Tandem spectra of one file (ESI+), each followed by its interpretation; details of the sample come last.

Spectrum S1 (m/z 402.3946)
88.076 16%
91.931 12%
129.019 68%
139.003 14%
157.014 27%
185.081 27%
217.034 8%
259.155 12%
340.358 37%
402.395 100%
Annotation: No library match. No confident formula. By mass alone: 88.076 C4H10NO+. Elutes at 4.8 min.

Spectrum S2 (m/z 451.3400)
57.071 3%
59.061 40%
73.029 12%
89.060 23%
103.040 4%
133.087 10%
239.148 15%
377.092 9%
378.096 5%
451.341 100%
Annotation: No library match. No confident formula. By mass alone: 103.040 C4H7O3+, 89.060 C4H9O2+, 73.029 C3H5O2+, 59.061 C2H7N2+, 57.071 C4H9+. Often a marker: 89.060 (polyethylene glycol unit); isomers are possible. Elutes at 4.8 min.

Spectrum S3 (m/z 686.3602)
83.050 75% C5H7O+
181.026 99% C5H10O5P+
189.032 30% C7H10O4P+
227.047 22% C10H12O4P+
313.121 58% C15H22O5P+
369.183 68% C19H30O5P+
557.208 26% C26H39O9P2+
613.271 46% C30H47O9P2+ (C4H11N lost)
669.333 100% C34H55O9P2+ (NH3 lost)
670.336 27%
Annotation: Ion C34H58NO9P2+, likely [M+NH4]+ of C34H54O9P2; structure open. Elutes at 4.8 min.

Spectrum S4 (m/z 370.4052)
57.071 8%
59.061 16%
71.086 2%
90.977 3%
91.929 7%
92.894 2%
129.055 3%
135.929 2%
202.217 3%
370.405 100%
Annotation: Ion formula probably C24H52NO+. Elutes at 4.8 min.

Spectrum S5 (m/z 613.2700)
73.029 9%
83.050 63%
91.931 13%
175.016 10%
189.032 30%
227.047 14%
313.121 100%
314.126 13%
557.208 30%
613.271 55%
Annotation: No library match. No confident formula. Neutral losses: C4H8 to 557.208. By mass alone: 73.029 C3H5O2+. Elutes at 4.8 min.

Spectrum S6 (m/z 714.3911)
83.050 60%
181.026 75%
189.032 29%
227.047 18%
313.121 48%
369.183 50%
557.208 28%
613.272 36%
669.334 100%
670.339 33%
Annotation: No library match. No confident formula. Neutral losses: C2H7N to 669.334. Elutes at 4.8 min.

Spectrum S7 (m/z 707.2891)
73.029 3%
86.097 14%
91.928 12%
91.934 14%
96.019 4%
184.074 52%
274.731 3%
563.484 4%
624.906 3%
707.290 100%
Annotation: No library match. No confident formula. By mass alone: 86.097 C5H12N+, 73.029 C3H5O2+. Elutes at 4.8 min.

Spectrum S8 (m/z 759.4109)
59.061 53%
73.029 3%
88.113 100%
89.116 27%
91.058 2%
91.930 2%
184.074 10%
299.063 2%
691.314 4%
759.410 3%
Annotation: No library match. No confident formula. By mass alone: 88.113 C5H14N+, 59.061 C2H7N2+. Elutes at 4.9 min.

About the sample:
Organism: Homo sapiens
Instrument: Q-Exactive
Preparation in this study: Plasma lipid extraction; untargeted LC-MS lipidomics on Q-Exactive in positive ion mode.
Method: positive mode LC-MS, Q-Exactive
Material: plasma
Clinical group: early-stage lung cancer
Dataset: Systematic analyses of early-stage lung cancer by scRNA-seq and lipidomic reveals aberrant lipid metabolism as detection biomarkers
